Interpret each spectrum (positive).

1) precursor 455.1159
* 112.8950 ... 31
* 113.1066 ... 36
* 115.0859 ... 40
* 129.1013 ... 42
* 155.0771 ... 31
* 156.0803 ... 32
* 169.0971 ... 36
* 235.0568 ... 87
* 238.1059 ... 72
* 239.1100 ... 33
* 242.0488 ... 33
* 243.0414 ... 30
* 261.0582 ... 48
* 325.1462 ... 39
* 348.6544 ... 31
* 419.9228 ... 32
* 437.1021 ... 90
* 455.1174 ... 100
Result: Small ions: 129.1013 C6H13N2O+, 115.0859 C5H11N2O+, 113.1066 C6H13N2+. Retention time: 9.9 min. Collision energy 34.

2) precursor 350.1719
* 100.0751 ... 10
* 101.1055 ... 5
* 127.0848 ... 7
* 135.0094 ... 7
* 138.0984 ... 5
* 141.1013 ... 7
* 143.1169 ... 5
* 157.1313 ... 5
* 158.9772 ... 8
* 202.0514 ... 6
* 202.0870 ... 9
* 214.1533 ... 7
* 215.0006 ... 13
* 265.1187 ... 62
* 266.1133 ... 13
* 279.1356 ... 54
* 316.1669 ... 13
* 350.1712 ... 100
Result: Small ions: 143.1169 C7H15N2O+, 141.1013 C7H13N2O+, 100.0751 C5H10NO+. Retention time: 10.0 min. Collision energy 26.

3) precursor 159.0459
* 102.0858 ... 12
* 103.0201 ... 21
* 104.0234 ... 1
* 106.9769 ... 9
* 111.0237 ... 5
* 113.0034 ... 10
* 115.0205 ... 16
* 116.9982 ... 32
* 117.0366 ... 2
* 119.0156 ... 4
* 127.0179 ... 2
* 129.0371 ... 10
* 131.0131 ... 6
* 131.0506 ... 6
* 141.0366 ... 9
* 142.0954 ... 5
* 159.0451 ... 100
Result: Precursor loses CO to 131.0506, C3H6 to 116.9982, C2H6O to 113.0034. Retention time: 9.9 min. Collision energy 10.

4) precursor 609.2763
* 113.1036 ... 5
* 115.0857 ... 6 <C5H11N2O+>
* 141.0630 ... 5
* 141.1008 ... 7 <C7H13N2O+>
* 169.0935 ... 5
* 174.0899 ... 49 <C11H12NO+>
* 188.1022 ... 5
* 192.0999 ... 8 <C11H14NO2+>
* 195.0631 ... 100 <C10H11O4+>
* 199.0820 ... 5
* 236.1263 ... 15 <C13H18NO3+>
* 253.1311 ... 7 <C16H17N2O+>
* 260.1046 ... 7 <C18H14NO+>
* 266.1028 ... 7
* 266.1818 ... 5
* 365.1815 ... 10 <C22H25N2O3+>
* 397.2139 ... 5
* 448.1927 ... 6 <C23H30NO8+>
Result: Likely Reserpine, COC(=O)C1C2CC3c4[nH]c5cc(OC)ccc5c4CCN3CC2CC(OC(=O)c2cc(OC)c(OC)c(OC)c2)C1OC (C33H40N2O9, [M+H]+). Retention time: 9.8 min. Collision energy 46.
Chance of each structure for C33H40N2O9 [M+H]+: Reserpine, COC(=O)C1C2CC3c4[nH]c5cc(OC)ccc5c4CCN3CC2CC(OC(=O)c2cc(OC)c(OC)c(OC)c2)C1OC: 75% | Methoserpidine, COC(=O)C1C2CC3c4[nH]c5ccc(OC)cc5c4CCN3CC2CC(OC(=O)c2cc(OC)c(OC)c(OC)c2)C1OC: 20% | not listed: 5%

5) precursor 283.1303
* 100.0747 ... 48 <C5H10NO+>
* 101.0702 ... 27 <C4H9N2O+>
* 102.0533 ... 65 <C4H8NO2+>
* 119.0154 ... 18 <C4H7O2S+>
* 121.0305 ... 67 <C4H9O2S+>
* 135.0094 ... 61 <C4H7O3S+>
* 145.0951 ... 34 <C6H13N2O2+>
* 146.0794 ... 27 <C6H12NO3+>
* 176.0721 ... 71 <C7H14NO2S+>
* 202.0893 ... 35
* 212.0914 ... 28
* 229.0981 ... 31 <C10H17N2O2S+ (loss of 3 H2O)>
* 238.1091 ... 28 <C9H20NO4S+ (loss of CH3NO)>
* 247.1089 ... 100 <C10H19N2O3S+ (loss of 2 H2O)>
* 255.1383 ... 14
* 265.1186 ... 57 <C10H21N2O4S+ (loss of H2O)>
* 266.1044 ... 88
* 283.1308 ... 45 <precursor>
Result: Likely formula C10H22N2O5S ([M+H]+, ion C10H23N2O5S+). Retention time: 9.9 min. Collision energy 20.

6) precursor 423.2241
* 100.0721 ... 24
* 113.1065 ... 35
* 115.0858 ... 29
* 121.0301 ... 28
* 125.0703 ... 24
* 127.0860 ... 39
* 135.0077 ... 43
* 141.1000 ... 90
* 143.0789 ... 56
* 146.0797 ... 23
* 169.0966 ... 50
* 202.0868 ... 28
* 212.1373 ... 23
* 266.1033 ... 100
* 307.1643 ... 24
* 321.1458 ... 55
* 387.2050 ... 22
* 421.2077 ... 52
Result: Small ions: 146.0797 C6H12NO3+, 115.0858 C5H11N2O+, 113.1065 C6H13N2+. Retention time: 9.9 min. Collision energy 31.

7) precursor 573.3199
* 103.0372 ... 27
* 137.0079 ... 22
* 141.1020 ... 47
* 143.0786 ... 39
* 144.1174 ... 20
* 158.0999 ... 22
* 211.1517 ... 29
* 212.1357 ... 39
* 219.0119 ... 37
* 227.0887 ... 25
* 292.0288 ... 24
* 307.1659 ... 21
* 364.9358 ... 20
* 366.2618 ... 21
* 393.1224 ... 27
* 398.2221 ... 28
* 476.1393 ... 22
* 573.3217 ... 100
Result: No annotation. Retention time: 9.9 min. Collision energy 43.4.

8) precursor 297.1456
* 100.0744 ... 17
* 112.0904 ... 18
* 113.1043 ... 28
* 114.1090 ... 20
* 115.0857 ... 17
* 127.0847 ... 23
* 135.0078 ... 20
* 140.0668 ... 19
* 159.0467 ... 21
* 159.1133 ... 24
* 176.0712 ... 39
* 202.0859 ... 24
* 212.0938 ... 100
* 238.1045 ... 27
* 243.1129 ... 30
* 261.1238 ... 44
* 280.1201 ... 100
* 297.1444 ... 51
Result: Precursor loses 2 H2O to 261.1238, 3 H2O to 243.1129. Small ions: 115.0857 C5H11N2O+, 100.0744 C5H10NO+. Retention time: 9.9 min. Collision energy 21.

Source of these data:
Organism or sample type: Homo sapiens
Instrument: Agilent 6550 QTOF
Method: HILIC positive mode
Clinical group: unexplained infertility
Material: follicular fluid
Sample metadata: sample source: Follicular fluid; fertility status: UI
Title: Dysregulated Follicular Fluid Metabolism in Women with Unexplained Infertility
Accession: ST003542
